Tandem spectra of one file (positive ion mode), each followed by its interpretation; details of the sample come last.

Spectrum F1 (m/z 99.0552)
big peaks, over 40%:
72.045 [C3H6NO+], 99.055 [precursor]
mid-size peaks, 10 to 40%:
55.055, 56.037, 56.050 [C3H6N+], 57.045 [C2H5N2+], 58.029 [C2H4NO+], 71.049, 81.070
small peaks, up to 10%:
55.018 [C3H3O+], 71.061 [C3H7N2+], 82.065, 83.024 [C3H3N2O+], 83.086
Call: Ion C4H7N2O+, likely [M+H]+ of C4H6N2O; structure open. Eluted at 0.0 min.

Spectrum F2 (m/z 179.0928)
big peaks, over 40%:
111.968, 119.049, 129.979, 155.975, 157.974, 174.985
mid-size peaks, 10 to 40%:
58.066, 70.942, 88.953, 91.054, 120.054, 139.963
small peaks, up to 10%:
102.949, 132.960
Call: Tentative composition C8H11N4O+. A better scan would help confirm this. Eluted at 0.1 min.

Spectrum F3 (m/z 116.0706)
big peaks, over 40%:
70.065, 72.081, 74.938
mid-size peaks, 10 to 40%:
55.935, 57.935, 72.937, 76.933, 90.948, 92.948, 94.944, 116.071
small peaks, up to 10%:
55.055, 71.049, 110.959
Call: Ion C5H10NO2+, likely [M+H]+ of C5H9NO2; structure open. Eluted at 0.1 min.

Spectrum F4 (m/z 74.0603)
big peaks, over 40%:
74.060 [precursor]
mid-size peaks, 10 to 40%:
56.050 [C3H6N+], 57.034 [C3H5O+], 59.521
small peaks, up to 10%:
55.055, 56.966, 57.045, 58.029 [C2H4NO+], 60.521, 64.955, 68.527, 69.028, 71.029, 72.028
Call: Ion C3H8NO+, likely [M+H]+ of C3H7NO; structure open. A better scan would help confirm this. Eluted at 0.1 min.
Candidates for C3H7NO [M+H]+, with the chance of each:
- Aminoacetone, CC(=O)CN 37%
- Acetone oxime, CC(C)=NO 6%
- N-Methylacetamide, CNC(C)=O 3%
- 3-Aminopropanal, NCCC=O 3%
- other 51%

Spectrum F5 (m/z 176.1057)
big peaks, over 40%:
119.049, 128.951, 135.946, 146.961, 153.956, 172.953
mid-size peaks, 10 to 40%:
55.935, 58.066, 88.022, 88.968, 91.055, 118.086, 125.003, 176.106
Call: By mass alone: 58.066 C3H8N+. No formula scored well. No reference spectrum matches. Eluted at 0.1 min.

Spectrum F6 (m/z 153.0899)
big peaks, over 40%:
110.071, 111.079 [C7H11O+]
mid-size peaks, 10 to 40%:
57.058, 60.045, 71.061, 82.053, 83.060, 84.068, 107.050 [C7H7O+], 111.044 [C6H7O2+], 124.087, 125.061, 126.079
small peaks, up to 10%:
95.086 [C7H11+]
Call: Ion C9H13O2+, likely [M+H]+ of C9H12O2; structure open. Eluted at 0.1 min.

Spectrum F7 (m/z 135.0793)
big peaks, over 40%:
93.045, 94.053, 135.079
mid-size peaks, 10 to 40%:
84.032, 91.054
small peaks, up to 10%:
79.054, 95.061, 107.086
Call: Tentative composition C9H11O+. A better scan would help confirm this. Some main peaks are unassigned, so the spectrum may be mixed. Eluted at 0.0 min.

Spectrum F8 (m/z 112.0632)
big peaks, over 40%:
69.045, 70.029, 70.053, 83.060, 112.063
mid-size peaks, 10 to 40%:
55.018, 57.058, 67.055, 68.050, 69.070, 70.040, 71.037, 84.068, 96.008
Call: Mass differences fit CO to 84.068, C2H2O to 70.053. By mass alone: 83.060 C4H7N2+, 70.029 C3H4NO+, 69.045 C3H5N2+, 68.050 C4H6N+, 67.055 C5H7+, 55.018 C3H3O+. No formula scored well. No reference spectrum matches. Eluted at 0.0 min.

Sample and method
Source: Mus musculus
Acquired on: Q-Exactive
Study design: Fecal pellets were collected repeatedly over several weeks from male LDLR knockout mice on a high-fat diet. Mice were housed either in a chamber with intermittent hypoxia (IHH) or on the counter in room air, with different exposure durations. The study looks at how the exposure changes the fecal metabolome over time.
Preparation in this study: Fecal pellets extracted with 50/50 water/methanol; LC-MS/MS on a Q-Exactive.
This injection: cage: 1; extract: 50/50 water/methanol; dose: 8 weeks; time: collection 12; medium: high-fat diet; material: feces; setting: In chamber; latitude and longitude as deposited: 32.84 N, 117.26 W; treatment: intermittent hypoxia (IHH); genotype: LDLR knockout
Study: Mouse Fecal Metabolites
Repository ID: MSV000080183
